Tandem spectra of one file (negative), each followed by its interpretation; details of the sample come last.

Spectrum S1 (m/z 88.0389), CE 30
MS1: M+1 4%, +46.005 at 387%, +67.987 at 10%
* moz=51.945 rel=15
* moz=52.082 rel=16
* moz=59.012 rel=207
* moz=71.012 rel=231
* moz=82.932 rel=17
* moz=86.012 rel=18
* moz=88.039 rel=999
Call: Losses from the precursor: NH3 to 71.012. Tentative formulas, best first: C3H6NO2- (64% of fragment height). If right, neutral C3H7NO2, [M-H]-. Assuming C3H6NO2-: main product ions: 71.012 C3H3O2-, 59.012 C2H3O2-. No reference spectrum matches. tR 407 s.

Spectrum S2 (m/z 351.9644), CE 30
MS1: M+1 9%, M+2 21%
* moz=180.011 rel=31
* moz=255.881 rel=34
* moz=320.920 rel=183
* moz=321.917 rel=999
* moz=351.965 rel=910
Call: Likely inorganic or metal-containing ion. (p = 0.65). tR 407 s.

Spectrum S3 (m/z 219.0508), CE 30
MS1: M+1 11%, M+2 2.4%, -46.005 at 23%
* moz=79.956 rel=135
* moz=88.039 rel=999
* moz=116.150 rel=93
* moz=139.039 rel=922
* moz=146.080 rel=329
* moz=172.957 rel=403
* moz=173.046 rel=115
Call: Losses from the precursor: CH2O2 to 173.046. By mass alone: 88.039 C3H6NO2-. Formula: undetermined. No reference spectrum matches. tR 413 s.

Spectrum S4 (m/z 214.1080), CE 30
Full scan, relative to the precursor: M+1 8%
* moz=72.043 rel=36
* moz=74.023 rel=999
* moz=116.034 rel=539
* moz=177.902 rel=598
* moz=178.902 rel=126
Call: Ion formula probably C10H16NO4-. (p = 0.54). tR 415 s.
Peak assignments: 116.034 C4H6NO3- loss of C6H10O | 74.023 C2H4NO2-

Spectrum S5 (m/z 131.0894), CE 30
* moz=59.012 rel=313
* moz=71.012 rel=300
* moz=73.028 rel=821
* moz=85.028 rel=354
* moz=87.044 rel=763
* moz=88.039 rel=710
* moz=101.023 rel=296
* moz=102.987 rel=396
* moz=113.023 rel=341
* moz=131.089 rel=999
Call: Formula: undetermined. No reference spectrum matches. The spectrum may be mixed. tR 422 s.

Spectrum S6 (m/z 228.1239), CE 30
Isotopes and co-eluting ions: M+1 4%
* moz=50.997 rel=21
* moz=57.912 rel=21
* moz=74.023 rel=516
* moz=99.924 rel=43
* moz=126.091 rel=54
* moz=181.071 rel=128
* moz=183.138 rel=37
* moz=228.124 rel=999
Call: Tentative formulas, best first: C11H18NO4- (65% of fragment height). If right, neutral C11H19NO4, [M-H]-. Assuming C11H18NO4-: fragment formulas: 126.091 C7H12NO-, 74.023 C2H4NO2-. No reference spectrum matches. tR 424 s.

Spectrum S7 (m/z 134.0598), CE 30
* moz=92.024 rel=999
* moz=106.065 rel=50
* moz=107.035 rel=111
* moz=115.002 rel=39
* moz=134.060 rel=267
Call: Ion formula probably C8H8NO-. The spectrum may be mixed. tR 435 s.

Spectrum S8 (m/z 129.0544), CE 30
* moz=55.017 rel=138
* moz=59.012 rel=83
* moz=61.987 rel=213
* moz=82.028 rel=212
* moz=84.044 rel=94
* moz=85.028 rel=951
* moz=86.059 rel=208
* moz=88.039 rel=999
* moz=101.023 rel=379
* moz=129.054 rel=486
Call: Losses from the precursor: C2H4 to 101.023. By mass alone: 88.039 C3H6NO2-, 59.012 C2H3O2-, 55.017 C3H3O-. Formula: undetermined. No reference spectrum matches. The spectrum may be mixed. tR 439 s.

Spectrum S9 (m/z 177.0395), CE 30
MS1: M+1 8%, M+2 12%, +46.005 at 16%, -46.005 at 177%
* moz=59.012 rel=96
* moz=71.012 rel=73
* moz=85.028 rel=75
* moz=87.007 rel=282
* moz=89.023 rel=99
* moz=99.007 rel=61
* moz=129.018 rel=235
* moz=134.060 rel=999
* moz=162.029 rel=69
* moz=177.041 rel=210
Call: Composition C6H9O6-; not identified further. Much of the strong signal is not assigned to this ion. tR 446 s.

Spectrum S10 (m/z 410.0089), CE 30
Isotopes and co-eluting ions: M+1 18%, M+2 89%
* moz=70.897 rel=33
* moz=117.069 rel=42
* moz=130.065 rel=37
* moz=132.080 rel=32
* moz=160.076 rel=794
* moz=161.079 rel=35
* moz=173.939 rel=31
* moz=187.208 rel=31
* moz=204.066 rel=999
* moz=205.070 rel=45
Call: Tentative formulas, best first: C17H13ClNO7S- (90% of fragment height). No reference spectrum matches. tR 450 s.

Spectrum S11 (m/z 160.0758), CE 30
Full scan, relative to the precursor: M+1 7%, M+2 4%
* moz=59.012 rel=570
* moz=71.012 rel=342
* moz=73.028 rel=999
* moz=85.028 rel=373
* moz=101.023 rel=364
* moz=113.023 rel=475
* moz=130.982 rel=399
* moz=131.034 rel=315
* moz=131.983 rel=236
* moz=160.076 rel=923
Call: Formula: undetermined. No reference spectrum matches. tR 450 s.

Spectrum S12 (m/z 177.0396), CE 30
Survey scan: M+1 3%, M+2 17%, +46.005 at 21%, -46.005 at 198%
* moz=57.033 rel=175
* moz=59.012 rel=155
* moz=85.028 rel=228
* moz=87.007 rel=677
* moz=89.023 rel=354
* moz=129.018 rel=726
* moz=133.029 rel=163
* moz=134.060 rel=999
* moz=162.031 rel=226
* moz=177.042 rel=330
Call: By mass alone: 89.023 C3H5O3-, 87.007 C3H3O3-, 59.012 C2H3O2-, 57.033 C3H5O-. Often a marker: 89.023 (lactate); isomers are possible. Formula: undetermined. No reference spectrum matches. tR 469 s.

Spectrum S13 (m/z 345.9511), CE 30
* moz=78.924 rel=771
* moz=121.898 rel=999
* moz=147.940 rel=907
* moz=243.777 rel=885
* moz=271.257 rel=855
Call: Likely inorganic or metal-containing ion. (p = 0.65). tR 473 s.

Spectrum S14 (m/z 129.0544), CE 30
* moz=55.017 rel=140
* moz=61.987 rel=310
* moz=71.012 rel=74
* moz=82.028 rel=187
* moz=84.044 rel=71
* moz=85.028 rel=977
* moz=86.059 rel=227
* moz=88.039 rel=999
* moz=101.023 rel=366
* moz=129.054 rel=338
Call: Losses from the precursor: C2H4 to 101.023. By mass alone: 88.039 C3H6NO2-, 71.012 C3H3O2-, 55.017 C3H3O-. Formula: undetermined. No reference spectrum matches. The spectrum may be mixed. tR 485 s.

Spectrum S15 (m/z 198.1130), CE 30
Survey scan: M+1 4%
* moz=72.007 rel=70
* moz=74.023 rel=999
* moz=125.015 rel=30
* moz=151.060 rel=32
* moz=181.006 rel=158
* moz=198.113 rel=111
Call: Ion C10H16NO3-, likely [M-H]- of C10H17NO3; structure open. (p = 0.84). tR 506 s.
Peak assignments: 198.113 precursor | 74.023 C2H4NO2- | 72.007 C2H2NO2-

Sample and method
Organism or sample type: Mus musculus
Acquired on: Thermo Q Exactive Orbitrap
Sample: strain: C57BL/6; time: day 21 after surgery; method: negative mode; material: kidney; treatment: sham surgery
Study: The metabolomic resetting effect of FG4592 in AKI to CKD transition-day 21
